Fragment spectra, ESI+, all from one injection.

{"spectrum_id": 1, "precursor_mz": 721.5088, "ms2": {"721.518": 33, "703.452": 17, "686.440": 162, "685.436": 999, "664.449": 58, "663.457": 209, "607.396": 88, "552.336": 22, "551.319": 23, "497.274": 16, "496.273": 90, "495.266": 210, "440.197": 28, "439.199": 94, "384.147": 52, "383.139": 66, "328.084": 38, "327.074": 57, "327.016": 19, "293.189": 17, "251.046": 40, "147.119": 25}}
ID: Tentative composition C44H70N2O4P+. This ion alone may not settle the call. Some main peaks are unassigned, so the spectrum may be mixed. RT = 593 s

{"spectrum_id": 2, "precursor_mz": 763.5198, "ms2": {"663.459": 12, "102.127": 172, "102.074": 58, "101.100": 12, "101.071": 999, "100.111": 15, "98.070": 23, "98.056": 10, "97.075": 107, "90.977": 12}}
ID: Low-mass fragments fit 102.127 C6H16N+, 101.071 C4H9N2O+. RT = 593 s

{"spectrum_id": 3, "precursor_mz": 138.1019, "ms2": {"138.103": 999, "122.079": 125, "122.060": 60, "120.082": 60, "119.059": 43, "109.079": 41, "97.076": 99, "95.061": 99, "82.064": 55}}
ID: The ion is C7H12N3+. RT = 593 s

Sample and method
Species: Escherichia coli
Instrument: maXis 4G
Medium: tryptic soy broth
Extract: solid-phase extraction, methanol eluate
Material: culture supernatant
Project: AMG Bloom Attack
